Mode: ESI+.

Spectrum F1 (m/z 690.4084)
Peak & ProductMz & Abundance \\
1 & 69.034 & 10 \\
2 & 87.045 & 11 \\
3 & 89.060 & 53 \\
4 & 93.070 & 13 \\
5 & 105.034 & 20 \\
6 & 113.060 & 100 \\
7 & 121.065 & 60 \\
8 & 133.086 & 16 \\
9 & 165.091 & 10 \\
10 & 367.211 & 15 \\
Fragments with one fitting formula: 121.065 C8H9O+, 113.060 C6H9O2+, 93.070 C7H9+, 89.060 C4H9O2+, 87.045 C4H7O2+, 69.034 C4H5O+. Possible markers: 89.060 (polyethylene glycol unit). It comes off at 16.9 min.

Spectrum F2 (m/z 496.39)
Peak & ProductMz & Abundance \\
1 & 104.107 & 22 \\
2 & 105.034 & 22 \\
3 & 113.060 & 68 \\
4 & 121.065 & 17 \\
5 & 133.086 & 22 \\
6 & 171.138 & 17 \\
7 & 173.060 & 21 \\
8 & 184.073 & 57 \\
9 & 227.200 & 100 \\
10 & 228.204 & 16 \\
Fragments with one fitting formula: 121.065 C8H9O+, 113.060 C6H9O2+, 104.107 C5H14NO+. Possible markers: 104.107 (choline). It comes off at 16.9 min.

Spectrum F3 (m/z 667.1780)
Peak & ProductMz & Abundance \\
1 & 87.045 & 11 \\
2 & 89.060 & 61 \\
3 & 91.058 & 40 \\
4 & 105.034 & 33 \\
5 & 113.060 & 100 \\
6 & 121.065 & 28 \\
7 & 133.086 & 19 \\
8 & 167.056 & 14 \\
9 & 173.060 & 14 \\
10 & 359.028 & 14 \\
Fragments with one fitting formula: 121.065 C8H9O+, 113.060 C6H9O2+, 89.060 C4H9O2+, 87.045 C4H7O2+. Possible markers: 89.060 (polyethylene glycol unit). It comes off at 16.9 min.

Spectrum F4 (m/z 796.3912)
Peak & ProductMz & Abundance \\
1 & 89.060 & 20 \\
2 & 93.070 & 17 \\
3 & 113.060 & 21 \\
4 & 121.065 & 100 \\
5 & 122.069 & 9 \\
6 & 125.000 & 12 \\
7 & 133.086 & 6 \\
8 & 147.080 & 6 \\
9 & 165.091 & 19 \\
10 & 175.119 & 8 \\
Fragments with one fitting formula: 121.065 C8H9O+, 113.060 C6H9O2+, 93.070 C7H9+, 89.060 C4H9O2+. Possible markers: 89.060 (polyethylene glycol unit). It comes off at 16.9 min.

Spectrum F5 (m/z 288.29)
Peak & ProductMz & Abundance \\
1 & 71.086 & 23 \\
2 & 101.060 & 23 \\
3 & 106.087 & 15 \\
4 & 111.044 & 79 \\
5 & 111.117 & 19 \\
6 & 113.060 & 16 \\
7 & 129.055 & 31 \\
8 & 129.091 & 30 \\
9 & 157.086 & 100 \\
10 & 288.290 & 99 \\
Fragments with one fitting formula: 106.087 C4H12NO2+, 71.086 C5H11+. It comes off at 17.0 min.

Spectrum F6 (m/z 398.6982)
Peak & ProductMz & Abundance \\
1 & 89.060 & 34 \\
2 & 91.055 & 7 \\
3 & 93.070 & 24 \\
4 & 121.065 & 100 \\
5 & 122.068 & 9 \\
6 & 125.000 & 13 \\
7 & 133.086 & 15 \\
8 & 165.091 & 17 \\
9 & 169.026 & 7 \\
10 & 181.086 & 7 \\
Fragments with one fitting formula: 121.065 C8H9O+, 93.070 C7H9+, 91.055 C7H7+, 89.060 C4H9O2+. Possible markers: 89.060 (polyethylene glycol unit). It comes off at 17.0 min.

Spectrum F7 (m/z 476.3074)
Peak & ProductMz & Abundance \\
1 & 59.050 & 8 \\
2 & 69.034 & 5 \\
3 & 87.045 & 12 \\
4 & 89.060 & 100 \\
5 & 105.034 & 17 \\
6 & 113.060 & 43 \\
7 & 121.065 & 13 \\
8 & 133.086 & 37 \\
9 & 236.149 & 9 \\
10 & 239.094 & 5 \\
Fragments with one fitting formula: 121.065 C8H9O+, 113.060 C6H9O2+, 89.060 C4H9O2+, 87.045 C4H7O2+, 59.050 C3H7O+. Possible markers: 89.060 (polyethylene glycol unit). It comes off at 17.0 min.

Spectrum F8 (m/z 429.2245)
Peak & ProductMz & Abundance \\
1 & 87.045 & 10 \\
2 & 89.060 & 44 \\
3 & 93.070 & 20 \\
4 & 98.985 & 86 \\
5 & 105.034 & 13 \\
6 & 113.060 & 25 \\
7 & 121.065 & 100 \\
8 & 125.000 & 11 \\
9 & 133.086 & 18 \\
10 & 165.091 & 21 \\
Fragments with one fitting formula: 121.065 C8H9O+, 113.060 C6H9O2+, 93.070 C7H9+, 89.060 C4H9O2+, 87.045 C4H7O2+. Possible markers: 89.060 (polyethylene glycol unit). It comes off at 17.0 min.

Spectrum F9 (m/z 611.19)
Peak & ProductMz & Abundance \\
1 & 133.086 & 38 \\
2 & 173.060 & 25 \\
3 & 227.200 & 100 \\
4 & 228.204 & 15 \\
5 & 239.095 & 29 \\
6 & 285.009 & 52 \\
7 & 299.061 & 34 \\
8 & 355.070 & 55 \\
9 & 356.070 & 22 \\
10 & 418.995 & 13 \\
Likely siloxane background ion. Confidence 0.95. It comes off at 17.0 min.

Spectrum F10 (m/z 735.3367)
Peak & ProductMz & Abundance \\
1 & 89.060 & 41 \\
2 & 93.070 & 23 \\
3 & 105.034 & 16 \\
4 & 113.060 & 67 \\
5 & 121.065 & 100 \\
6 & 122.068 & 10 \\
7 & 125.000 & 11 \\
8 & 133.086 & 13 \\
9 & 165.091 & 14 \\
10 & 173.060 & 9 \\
Fragments with one fitting formula: 121.065 C8H9O+, 113.060 C6H9O2+, 93.070 C7H9+, 89.060 C4H9O2+. Possible markers: 89.060 (polyethylene glycol unit). It comes off at 17.0 min.

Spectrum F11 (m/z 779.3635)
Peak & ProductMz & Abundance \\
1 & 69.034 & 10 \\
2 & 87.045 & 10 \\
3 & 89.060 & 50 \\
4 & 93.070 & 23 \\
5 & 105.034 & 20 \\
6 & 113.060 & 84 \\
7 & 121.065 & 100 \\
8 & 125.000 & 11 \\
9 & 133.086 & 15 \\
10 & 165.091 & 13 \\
Fragments with one fitting formula: 121.065 C8H9O+, 113.060 C6H9O2+, 93.070 C7H9+, 89.060 C4H9O2+, 87.045 C4H7O2+, 69.034 C4H5O+. Possible markers: 89.060 (polyethylene glycol unit). It comes off at 17.0 min.

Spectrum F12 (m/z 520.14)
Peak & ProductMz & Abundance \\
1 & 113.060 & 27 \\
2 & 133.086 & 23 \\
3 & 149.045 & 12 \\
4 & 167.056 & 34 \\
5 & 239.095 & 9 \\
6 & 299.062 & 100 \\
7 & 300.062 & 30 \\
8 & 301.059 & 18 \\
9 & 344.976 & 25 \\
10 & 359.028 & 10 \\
Likely siloxane background ion. Confidence 0.95. It comes off at 17.0 min.

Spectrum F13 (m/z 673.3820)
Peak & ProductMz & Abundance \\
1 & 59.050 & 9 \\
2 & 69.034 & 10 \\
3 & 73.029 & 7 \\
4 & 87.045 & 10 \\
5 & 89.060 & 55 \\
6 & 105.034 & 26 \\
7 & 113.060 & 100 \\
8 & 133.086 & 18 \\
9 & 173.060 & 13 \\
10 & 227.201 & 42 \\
Fragments with one fitting formula: 113.060 C6H9O2+, 89.060 C4H9O2+, 87.045 C4H7O2+, 73.029 C3H5O2+, 69.034 C4H5O+, 59.050 C3H7O+. Possible markers: 89.060 (polyethylene glycol unit). It comes off at 17.0 min.

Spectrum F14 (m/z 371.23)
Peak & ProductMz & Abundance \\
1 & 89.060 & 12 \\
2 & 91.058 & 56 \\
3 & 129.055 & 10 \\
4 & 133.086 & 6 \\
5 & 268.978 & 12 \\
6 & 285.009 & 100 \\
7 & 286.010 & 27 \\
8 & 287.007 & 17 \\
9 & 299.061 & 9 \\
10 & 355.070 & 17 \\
Likely siloxane background ion. Confidence 0.95. It comes off at 17.0 min.

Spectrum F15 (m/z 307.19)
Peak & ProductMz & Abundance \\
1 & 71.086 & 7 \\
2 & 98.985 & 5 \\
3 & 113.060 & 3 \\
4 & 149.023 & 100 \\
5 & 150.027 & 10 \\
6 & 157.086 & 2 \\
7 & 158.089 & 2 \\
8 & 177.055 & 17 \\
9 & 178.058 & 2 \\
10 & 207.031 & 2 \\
Fragments with one fitting formula: 71.086 C5H11+. It comes off at 17.1 min.

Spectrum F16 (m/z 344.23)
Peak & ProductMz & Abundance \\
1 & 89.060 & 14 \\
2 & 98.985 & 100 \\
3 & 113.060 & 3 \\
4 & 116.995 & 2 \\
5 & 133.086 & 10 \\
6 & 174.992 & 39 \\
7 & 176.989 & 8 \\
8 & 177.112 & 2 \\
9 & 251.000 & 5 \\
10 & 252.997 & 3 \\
Fragments with one fitting formula: 89.060 C4H9O2+. It comes off at 17.1 min.

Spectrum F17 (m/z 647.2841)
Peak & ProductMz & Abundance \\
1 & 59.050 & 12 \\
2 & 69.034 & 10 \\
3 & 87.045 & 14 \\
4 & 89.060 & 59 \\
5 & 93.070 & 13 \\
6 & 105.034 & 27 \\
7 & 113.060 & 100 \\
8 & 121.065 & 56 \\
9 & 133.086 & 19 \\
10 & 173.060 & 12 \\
Fragments with one fitting formula: 121.065 C8H9O+, 113.060 C6H9O2+, 93.070 C7H9+, 89.060 C4H9O2+, 87.045 C4H7O2+, 69.034 C4H5O+, 59.050 C3H7O+. Possible markers: 89.060 (polyethylene glycol unit). It comes off at 17.1 min.

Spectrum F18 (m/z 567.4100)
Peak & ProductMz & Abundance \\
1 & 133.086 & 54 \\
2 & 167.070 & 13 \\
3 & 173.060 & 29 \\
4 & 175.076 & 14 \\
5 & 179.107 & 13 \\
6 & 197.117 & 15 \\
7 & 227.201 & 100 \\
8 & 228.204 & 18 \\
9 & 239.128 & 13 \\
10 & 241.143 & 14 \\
No annotation. It comes off at 17.1 min.

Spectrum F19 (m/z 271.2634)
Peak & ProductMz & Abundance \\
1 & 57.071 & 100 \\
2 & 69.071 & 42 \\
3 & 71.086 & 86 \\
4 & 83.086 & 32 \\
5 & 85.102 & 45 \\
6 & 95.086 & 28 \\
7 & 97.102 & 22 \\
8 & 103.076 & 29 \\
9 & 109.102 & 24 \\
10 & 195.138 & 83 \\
Fragments with one fitting formula: 103.076 C5H11O2+, 97.102 C7H13+, 85.102 C6H13+, 83.086 C6H11+, 71.086 C5H11+, 69.071 C5H9+. It comes off at 17.1 min.

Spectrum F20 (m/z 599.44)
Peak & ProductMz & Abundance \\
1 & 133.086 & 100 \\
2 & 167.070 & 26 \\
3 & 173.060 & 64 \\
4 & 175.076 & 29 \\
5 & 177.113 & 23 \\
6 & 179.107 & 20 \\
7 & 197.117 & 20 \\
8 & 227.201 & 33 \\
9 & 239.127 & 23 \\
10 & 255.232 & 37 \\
No annotation. It comes off at 17.1 min.

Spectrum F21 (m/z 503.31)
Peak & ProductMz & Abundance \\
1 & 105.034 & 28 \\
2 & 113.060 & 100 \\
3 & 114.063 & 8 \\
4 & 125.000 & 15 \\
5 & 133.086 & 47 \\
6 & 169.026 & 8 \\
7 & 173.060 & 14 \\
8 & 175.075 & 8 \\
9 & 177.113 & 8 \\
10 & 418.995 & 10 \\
Fragments with one fitting formula: 113.060 C6H9O2+. It comes off at 17.1 min.

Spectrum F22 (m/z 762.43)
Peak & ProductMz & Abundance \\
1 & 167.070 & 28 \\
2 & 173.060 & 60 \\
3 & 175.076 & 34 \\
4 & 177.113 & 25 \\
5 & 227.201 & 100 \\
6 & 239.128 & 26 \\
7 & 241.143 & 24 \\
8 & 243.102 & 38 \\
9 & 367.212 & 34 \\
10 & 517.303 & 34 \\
No confident match or formula. It comes off at 17.1 min.

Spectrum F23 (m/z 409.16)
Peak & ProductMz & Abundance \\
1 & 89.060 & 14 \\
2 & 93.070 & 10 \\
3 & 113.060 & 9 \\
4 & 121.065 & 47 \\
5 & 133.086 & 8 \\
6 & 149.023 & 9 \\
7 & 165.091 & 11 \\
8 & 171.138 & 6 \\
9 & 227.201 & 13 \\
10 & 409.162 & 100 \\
Fragments with one fitting formula: 121.065 C8H9O+, 113.060 C6H9O2+, 93.070 C7H9+, 89.060 C4H9O2+. Possible markers: 89.060 (polyethylene glycol unit). It comes off at 17.2 min.

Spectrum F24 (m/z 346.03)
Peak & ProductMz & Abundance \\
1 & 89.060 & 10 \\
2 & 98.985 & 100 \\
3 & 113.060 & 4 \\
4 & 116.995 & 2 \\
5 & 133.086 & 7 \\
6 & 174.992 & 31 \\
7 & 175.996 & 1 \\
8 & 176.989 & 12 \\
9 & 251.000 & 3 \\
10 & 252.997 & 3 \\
Fragments with one fitting formula: 89.060 C4H9O2+. It comes off at 17.2 min.

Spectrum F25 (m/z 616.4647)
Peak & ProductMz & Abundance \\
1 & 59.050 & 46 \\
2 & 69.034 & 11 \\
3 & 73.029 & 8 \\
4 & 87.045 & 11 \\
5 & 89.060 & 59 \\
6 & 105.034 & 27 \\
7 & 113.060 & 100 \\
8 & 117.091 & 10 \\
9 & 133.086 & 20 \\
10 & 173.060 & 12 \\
Fragments with one fitting formula: 117.091 C6H13O2+, 113.060 C6H9O2+, 89.060 C4H9O2+, 87.045 C4H7O2+, 73.029 C3H5O2+, 69.034 C4H5O+, 59.050 C3H7O+. Possible markers: 89.060 (polyethylene glycol unit). It comes off at 17.2 min.

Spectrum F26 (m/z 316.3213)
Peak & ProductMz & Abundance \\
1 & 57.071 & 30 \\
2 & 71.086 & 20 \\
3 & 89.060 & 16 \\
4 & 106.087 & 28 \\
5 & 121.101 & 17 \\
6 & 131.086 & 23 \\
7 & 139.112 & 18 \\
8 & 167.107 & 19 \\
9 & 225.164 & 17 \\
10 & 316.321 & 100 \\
Fragments with one fitting formula: 106.087 C4H12NO2+, 89.060 C4H9O2+, 71.086 C5H11+, 57.071 C4H9+. Possible markers: 89.060 (polyethylene glycol unit). It comes off at 17.3 min.

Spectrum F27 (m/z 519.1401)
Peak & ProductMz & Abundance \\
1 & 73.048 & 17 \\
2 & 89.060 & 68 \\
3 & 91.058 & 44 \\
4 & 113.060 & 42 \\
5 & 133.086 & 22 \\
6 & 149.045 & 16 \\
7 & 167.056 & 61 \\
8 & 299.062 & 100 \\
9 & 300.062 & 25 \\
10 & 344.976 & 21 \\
Likely siloxane background ion. Confidence 0.95. It comes off at 17.3 min.

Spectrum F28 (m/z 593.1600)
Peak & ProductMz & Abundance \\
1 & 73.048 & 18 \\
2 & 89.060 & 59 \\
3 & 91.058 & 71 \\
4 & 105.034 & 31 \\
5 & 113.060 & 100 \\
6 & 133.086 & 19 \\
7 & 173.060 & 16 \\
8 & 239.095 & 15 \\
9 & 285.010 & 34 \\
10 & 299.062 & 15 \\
Fragments with one fitting formula: 113.060 C6H9O2+, 89.060 C4H9O2+. Possible markers: 89.060 (polyethylene glycol unit). It comes off at 17.3 min.

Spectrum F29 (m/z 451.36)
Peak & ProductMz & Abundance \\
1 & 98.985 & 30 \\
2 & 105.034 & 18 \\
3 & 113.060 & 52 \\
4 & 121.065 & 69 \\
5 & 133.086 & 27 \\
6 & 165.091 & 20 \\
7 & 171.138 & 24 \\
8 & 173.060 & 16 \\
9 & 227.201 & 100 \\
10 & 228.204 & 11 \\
Fragments with one fitting formula: 121.065 C8H9O+, 113.060 C6H9O2+. It comes off at 17.3 min.

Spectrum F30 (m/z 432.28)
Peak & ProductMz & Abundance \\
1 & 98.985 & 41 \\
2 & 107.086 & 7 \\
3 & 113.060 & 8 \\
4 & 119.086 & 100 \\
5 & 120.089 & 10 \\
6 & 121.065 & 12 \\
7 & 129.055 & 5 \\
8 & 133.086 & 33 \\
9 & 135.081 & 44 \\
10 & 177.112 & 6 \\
Fragments with one fitting formula: 129.055 C6H9O3+, 121.065 C8H9O+, 119.086 C9H11+, 113.060 C6H9O2+, 107.086 C8H11+. It comes off at 17.3 min.

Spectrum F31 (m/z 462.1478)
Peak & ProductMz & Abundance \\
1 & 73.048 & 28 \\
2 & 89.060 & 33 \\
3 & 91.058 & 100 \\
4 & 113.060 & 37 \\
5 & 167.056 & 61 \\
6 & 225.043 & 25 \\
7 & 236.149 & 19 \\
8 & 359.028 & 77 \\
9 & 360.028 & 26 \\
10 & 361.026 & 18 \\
Likely siloxane background ion. Confidence 0.95. It comes off at 17.3 min.

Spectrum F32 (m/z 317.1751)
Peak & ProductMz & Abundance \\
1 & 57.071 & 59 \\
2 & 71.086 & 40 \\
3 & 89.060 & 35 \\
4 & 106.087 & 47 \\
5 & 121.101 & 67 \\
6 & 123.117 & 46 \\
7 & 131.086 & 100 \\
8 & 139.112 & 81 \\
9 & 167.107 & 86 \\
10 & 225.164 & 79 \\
Fragments with one fitting formula: 131.086 C10H11+, 123.117 C9H15+, 121.101 C9H13+, 106.087 C4H12NO2+, 89.060 C4H9O2+, 71.086 C5H11+. Possible markers: 89.060 (polyethylene glycol unit). It comes off at 17.3 min.

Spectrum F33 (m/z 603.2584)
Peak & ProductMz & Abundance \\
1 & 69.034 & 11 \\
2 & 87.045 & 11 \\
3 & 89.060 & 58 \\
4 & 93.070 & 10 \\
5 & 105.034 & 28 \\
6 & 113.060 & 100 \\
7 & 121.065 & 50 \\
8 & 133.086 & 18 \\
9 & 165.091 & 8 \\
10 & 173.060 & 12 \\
Fragments with one fitting formula: 121.065 C8H9O+, 113.060 C6H9O2+, 93.070 C7H9+, 89.060 C4H9O2+, 87.045 C4H7O2+, 69.034 C4H5O+. Possible markers: 89.060 (polyethylene glycol unit). It comes off at 17.3 min.

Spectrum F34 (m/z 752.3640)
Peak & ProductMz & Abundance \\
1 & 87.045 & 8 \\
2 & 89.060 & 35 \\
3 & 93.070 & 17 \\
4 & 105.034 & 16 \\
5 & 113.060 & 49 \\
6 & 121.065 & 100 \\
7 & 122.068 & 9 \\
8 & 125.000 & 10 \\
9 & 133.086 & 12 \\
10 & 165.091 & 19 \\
Fragments with one fitting formula: 121.065 C8H9O+, 113.060 C6H9O2+, 93.070 C7H9+, 89.060 C4H9O2+, 87.045 C4H7O2+. Possible markers: 89.060 (polyethylene glycol unit). It comes off at 17.3 min.

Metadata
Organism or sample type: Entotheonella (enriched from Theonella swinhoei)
Acquired on: Q Exactive
Study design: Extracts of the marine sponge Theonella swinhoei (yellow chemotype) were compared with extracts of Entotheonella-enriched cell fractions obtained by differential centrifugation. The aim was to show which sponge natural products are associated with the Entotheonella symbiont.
Preparation in this study: Whole sponge extracts and extracts of Entotheonella-enriched cell fractions from differential centrifugation; UPLC-MS/MS or nanoLC-MS/MS on a Q Exactive.
Dataset: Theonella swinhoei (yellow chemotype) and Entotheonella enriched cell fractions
